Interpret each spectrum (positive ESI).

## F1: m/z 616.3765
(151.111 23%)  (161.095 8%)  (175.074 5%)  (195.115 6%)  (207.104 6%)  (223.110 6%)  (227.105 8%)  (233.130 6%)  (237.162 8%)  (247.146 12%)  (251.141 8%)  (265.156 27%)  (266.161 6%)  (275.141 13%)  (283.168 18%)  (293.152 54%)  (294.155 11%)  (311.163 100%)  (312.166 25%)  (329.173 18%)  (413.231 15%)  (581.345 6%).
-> Tentative formulas, best first: C35H55NO6P+ (100% of fragment height). Eluted at 9.2 min.

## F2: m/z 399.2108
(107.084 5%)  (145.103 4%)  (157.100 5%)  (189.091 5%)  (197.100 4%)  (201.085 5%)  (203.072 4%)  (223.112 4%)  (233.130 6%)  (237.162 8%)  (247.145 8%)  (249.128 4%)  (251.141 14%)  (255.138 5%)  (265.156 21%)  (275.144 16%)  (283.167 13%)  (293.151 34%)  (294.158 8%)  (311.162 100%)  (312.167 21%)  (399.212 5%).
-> Tentative formulas, best first: C19H31N2O7+ (94% of fragment height). Eluted at 9.3 min.

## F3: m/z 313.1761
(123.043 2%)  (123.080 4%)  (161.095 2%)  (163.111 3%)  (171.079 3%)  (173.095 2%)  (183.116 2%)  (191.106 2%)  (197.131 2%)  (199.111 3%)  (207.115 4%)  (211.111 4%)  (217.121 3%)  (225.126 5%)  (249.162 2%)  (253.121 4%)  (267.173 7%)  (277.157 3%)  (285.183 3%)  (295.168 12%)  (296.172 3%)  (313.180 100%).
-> Ion formula probably C20H25O3+. A better scan would help confirm this. Eluted at 9.3 min.
Peaks: 123.043 C7H7O2+ | 123.080 C8H11O+ | 161.095 C11H13O+ | 163.111 C11H15O+ | 171.079 C12H11O+ | 173.095 C12H13O+ | 183.116 C14H15+ | 191.106 C12H15O2+ | 197.131 C15H17+ | 199.111 C14H15O+ | 207.115 C16H15+ | 211.111 C15H15O+ | 217.121 C14H17O2+ loss of C6H8O | 225.126 C16H17O+ loss of C4H8O2 | 249.162 C19H21+ loss of CH2O2 + H2O | 253.121 C17H17O2+ loss of C3H8O | 267.173 C19H23O+ loss of CH2O2 | 277.157 C20H21O+ loss of 2 H2O | 285.183 C19H25O2+ loss of CO | 295.168 C20H23O2+ loss of H2O | 313.180 C20H25O3+ (precursor)

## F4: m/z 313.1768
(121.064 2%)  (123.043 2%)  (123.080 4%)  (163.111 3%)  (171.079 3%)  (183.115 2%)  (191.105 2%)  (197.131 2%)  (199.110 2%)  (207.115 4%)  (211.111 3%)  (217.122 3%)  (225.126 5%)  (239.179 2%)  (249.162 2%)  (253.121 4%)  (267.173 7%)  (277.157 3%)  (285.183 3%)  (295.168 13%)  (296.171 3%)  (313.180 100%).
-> Ion formula C20H25O3+; adduct and structure open. A better scan would help confirm this. Eluted at 9.3 min.
Peaks: 121.064 C8H9O+ | 123.043 C7H7O2+ | 123.080 C8H11O+ | 163.111 C11H15O+ | 171.079 C12H11O+ | 183.115 C14H15+ | 191.105 C12H15O2+ | 197.131 C15H17+ | 199.110 C14H15O+ | 207.115 C16H15+ | 211.111 C15H15O+ | 217.122 C14H17O2+ loss of C6H8O | 225.126 C16H17O+ loss of C4H8O2 | 239.179 C18H23+ loss of C2H2O3 | 249.162 C19H21+ loss of CH2O2 + H2O | 253.121 C17H17O2+ loss of C3H8O | 267.173 C19H23O+ loss of CH2O2 | 277.157 C20H21O+ loss of 2 H2O | 285.183 C19H25O2+ loss of CO | 295.168 C20H23O2+ loss of H2O | 313.180 C20H25O3+ (precursor)

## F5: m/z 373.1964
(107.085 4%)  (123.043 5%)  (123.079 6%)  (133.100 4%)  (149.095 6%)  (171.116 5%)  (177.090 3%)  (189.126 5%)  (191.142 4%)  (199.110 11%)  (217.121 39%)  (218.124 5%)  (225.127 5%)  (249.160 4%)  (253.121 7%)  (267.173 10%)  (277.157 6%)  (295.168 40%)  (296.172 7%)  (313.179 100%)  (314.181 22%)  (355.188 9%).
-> Ion formula probably C22H29O5+. Eluted at 9.3 min.
Peaks: 123.043 C7H7O2+ | 123.079 C8H11O+ | 133.100 C10H13+ | 149.095 C10H13O+ | 171.116 C13H15+ | 189.126 C13H17O+ | 199.110 C14H15O+ | 217.121 C14H17O2+ | 225.127 C16H17O+ | 253.121 C17H17O2+ | 267.173 C19H23O+ | 277.157 C20H21O+ loss of C2H8O4 | 295.168 C20H23O2+ loss of C2H6O3 | 313.179 C20H25O3+ loss of C2H4O2 | 355.188 C22H27O4+ loss of H2O

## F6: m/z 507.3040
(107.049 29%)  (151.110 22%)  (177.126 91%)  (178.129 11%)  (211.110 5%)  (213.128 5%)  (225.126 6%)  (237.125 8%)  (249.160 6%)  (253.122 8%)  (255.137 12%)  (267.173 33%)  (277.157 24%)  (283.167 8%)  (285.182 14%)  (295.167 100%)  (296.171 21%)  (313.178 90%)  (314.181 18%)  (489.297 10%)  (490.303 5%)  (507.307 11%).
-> Tentative formulas, best first: C27H43N2O7+ (100% of fragment height). Eluted at 9.3 min.

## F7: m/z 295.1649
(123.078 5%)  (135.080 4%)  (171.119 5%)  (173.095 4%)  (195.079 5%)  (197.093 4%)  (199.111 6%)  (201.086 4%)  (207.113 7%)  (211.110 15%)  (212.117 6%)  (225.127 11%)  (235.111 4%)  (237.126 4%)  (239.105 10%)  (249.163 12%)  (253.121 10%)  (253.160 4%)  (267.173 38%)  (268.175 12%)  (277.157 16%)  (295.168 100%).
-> Ion formula probably C20H23O2+. Eluted at 9.4 min.
Peaks: 135.080 C9H11O+ | 173.095 C12H13O+ | 195.079 C14H11O+ | 197.093 C14H13O+ loss of C6H10O | 199.111 C14H15O+ loss of C6H8O | 211.110 C15H15O+ loss of C5H8O | 225.127 C16H17O+ loss of C4H6O | 235.111 C17H15O+ loss of C3H8O | 237.126 C17H17O+ loss of C3H6O | 239.105 C16H15O2+ loss of C4H8 | 249.163 C19H21+ loss of CH2O2 | 253.121 C17H17O2+ loss of C3H6 | 253.160 C18H21O+ loss of C2H2O | 267.173 C19H23O+ loss of CO | 277.157 C20H21O+ loss of H2O | 295.168 C20H23O2+ (precursor)

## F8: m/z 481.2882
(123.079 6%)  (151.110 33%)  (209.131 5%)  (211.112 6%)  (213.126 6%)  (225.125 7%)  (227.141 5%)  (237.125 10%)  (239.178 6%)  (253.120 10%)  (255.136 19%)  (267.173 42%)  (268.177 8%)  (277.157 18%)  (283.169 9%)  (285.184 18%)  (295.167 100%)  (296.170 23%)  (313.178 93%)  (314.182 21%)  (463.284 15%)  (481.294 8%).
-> Tentative formulas, best first: C23H46O8P+ (94% of fragment height). Eluted at 9.4 min.

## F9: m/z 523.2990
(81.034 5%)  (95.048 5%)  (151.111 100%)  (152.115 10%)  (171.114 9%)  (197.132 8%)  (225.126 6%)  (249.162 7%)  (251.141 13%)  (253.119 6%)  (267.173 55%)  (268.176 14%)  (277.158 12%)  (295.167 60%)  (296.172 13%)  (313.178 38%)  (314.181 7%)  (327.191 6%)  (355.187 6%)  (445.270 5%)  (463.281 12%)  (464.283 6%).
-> Ion formula probably C32H43O6+. Another ion of the same compound would help confirm this. Eluted at 9.4 min.
Peaks: 81.034 C5H5O+ | 95.048 C6H7O+ | 151.111 C10H15O+ | 197.132 C15H17+ | 225.126 C16H17O+ | 249.162 C19H21+ | 251.141 C18H19O+ | 253.119 C17H17O2+ | 267.173 C19H23O+ | 277.158 C20H21O+ | 295.167 C20H23O2+ | 313.178 C20H25O3+ | 327.191 C21H27O3+ | 355.187 C22H27O4+ | 445.270 C30H37O3+ loss of C2H6O3 | 463.281 C30H39O4+ loss of C2H4O2

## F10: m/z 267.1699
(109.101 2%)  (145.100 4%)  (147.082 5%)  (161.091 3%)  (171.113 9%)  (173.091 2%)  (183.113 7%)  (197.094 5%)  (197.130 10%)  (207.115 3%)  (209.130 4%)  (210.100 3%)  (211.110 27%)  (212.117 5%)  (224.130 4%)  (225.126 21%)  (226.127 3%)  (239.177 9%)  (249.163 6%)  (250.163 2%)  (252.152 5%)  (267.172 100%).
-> Tentative formulas, best first: C12H28O4P+ (67% of fragment height). Eluted at 9.5 min.

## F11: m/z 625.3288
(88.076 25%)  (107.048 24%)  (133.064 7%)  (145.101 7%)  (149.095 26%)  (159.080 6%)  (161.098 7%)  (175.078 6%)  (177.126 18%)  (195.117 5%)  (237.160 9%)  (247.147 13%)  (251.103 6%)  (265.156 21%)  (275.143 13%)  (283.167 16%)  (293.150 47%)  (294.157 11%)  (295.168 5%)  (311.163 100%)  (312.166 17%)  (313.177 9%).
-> C36H49O9+; most likely C36H48O9 as [M+H]+. No structure assigned. A better scan would help confirm this. Eluted at 9.5 min.
Peaks: 107.048 C7H7O+ | 133.064 C9H9O+ | 145.101 C11H13+ | 149.095 C10H13O+ | 159.080 C11H11O+ | 177.126 C12H17O+ | 195.117 C15H15+ | 247.147 C19H19+ | 265.156 C19H21O+ | 275.143 C20H19O+ | 283.167 C19H23O2+ | 293.150 C20H21O2+ | 295.168 C20H23O2+ | 311.163 C20H23O3+ | 313.177 C20H25O3+

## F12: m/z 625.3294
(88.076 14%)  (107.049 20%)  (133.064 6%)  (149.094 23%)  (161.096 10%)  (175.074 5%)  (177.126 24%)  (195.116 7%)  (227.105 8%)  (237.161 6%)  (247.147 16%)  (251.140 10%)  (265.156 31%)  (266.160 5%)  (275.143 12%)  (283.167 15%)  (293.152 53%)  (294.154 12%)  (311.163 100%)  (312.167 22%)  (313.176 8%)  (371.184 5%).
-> C36H49O9+; most likely C36H48O9 as [M+H]+. No structure assigned. Eluted at 9.5 min.
Peaks: 107.049 C7H7O+ | 133.064 C9H9O+ | 149.094 C10H13O+ | 161.096 C11H13O+ | 175.074 C11H11O2+ | 177.126 C12H17O+ | 195.116 C15H15+ | 227.105 C15H15O2+ | 237.161 C18H21+ | 247.147 C19H19+ | 251.140 C18H19O+ | 265.156 C19H21O+ | 275.143 C20H19O+ | 283.167 C19H23O2+ | 293.152 C20H21O2+ | 311.163 C20H23O3+ | 313.176 C20H25O3+ | 371.184 C22H27O5+

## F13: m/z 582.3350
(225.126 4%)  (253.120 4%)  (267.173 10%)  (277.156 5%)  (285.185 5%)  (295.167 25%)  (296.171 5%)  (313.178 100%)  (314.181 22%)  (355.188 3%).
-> C34H48NO7+; most likely C34H44O7 as [M+NH4]+. No structure assigned. A better scan would help confirm this. Eluted at 9.5 min.
Peaks: 267.173 C19H23O+ | 277.156 C20H21O+ | 285.185 C19H25O2+ | 295.167 C20H23O2+ | 313.178 C20H25O3+

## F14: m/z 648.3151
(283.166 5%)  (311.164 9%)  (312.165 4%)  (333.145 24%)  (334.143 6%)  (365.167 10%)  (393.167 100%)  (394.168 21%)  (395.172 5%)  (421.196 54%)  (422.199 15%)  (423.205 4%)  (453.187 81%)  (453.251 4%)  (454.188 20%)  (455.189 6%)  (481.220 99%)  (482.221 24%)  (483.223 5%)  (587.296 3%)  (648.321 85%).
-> Tentative formulas, best first: C37H46NO9+ (100% of fragment height). Eluted at 9.5 min.

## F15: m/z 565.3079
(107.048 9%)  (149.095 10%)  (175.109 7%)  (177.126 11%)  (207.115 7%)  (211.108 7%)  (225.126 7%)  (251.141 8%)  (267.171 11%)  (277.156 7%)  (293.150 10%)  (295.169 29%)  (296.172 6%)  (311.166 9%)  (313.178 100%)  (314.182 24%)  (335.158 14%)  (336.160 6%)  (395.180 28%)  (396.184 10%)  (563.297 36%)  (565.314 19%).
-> Tentative formulas, best first: C34H46O5P+ (100% of fragment height). Eluted at 9.5 min.

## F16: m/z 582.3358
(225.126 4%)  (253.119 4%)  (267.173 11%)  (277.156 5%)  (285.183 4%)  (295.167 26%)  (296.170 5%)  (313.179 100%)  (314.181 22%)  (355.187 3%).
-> C34H48NO7+; most likely C34H44O7 as [M+NH4]+. No structure assigned. A better scan would help confirm this. Eluted at 9.5 min.
Peaks: 267.173 C19H23O+ | 277.156 C20H21O+ | 285.183 C19H25O2+ | 295.167 C20H23O2+ | 313.179 C20H25O3+

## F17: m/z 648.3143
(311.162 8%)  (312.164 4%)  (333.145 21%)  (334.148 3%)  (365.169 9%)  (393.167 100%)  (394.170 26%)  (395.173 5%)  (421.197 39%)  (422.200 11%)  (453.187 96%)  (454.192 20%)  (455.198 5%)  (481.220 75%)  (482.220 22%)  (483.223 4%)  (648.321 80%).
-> Tentative formulas, best first: C30H51NO12P+ (100% of fragment height). Eluted at 9.6 min.

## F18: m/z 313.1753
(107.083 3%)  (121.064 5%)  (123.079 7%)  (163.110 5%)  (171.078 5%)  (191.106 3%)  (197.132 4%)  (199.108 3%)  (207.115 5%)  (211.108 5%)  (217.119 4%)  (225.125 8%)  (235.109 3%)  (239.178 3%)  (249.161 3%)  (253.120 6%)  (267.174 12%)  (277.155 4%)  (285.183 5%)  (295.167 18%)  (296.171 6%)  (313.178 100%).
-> Losses from the precursor: H2O to 295.167, 2 H2O to 277.155, CH2O2 + H2O to 249.161. Tentative formulas, best first: C13H30O6P+ (91% of fragment height). Eluted at 9.6 min.

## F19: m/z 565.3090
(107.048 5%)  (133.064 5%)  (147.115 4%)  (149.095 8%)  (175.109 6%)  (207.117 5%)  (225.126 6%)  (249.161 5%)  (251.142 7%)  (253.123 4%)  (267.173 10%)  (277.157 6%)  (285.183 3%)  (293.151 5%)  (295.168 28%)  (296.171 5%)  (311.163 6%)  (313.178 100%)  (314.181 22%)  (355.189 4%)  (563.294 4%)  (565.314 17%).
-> Tentative formulas, best first: C34H46O5P+ (100% of fragment height). Eluted at 9.6 min.

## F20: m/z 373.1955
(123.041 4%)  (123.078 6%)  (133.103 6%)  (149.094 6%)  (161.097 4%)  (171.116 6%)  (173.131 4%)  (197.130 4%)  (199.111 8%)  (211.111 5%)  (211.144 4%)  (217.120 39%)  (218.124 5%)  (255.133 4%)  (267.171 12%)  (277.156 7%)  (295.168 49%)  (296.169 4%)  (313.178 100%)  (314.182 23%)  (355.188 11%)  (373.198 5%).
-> Ion formula probably C22H29O5+. Eluted at 9.6 min.
Peaks: 123.078 C8H11O+ | 171.116 C13H15+ | 173.131 C13H17+ | 199.111 C14H15O+ | 211.111 C15H15O+ | 217.120 C14H17O2+ | 267.171 C19H23O+ | 277.156 C20H21O+ loss of C2H8O4 | 295.168 C20H23O2+ loss of C2H6O3 | 313.178 C20H25O3+ loss of C2H4O2 | 355.188 C22H27O4+ loss of H2O | 373.198 C22H29O5+ (precursor)

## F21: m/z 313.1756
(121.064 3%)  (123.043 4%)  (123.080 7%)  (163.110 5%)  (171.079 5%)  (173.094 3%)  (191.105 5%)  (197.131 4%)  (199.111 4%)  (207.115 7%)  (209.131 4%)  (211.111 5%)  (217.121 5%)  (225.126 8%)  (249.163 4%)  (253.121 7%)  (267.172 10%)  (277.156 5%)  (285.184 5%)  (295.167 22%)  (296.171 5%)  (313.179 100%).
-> Ion formula C20H25O3+; adduct and structure open. A better scan would help confirm this. Eluted at 9.7 min.
Peaks: 121.064 C8H9O+ | 123.043 C7H7O2+ | 123.080 C8H11O+ | 163.110 C11H15O+ | 171.079 C12H11O+ | 173.094 C12H13O+ | 191.105 C12H15O2+ | 197.131 C15H17+ | 199.111 C14H15O+ | 207.115 C16H15+ | 209.131 C16H17+ | 211.111 C15H15O+ | 217.121 C14H17O2+ loss of C6H8O | 225.126 C16H17O+ loss of C4H8O2 | 249.163 C19H21+ loss of CH2O2 + H2O | 253.121 C17H17O2+ loss of C3H8O | 267.172 C19H23O+ loss of CH2O2 | 277.156 C20H21O+ loss of 2 H2O | 285.184 C19H25O2+ loss of CO | 295.167 C20H23O2+ loss of H2O | 313.179 C20H25O3+ (precursor)

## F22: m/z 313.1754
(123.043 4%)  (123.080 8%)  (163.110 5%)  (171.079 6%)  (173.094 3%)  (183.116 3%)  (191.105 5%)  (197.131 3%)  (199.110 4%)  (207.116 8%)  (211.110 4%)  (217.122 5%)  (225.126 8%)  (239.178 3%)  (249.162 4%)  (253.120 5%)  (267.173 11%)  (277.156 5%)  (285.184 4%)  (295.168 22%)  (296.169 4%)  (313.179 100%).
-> Losses from the precursor: 2 H2O to 277.156. Tentative formulas, best first: C13H30O6P+ (87% of fragment height); C18H26NaO3+ (96% of fragment height). Eluted at 9.8 min.

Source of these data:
Organism or sample type: Euphorbia lathyris
Mass spectrometer: Maxis II q-TOF
Study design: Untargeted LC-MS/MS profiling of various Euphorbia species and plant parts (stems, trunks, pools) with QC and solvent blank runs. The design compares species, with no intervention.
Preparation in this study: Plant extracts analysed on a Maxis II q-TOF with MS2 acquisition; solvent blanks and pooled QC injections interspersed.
This injection: material: stem
Title: Various plant parts
Accession: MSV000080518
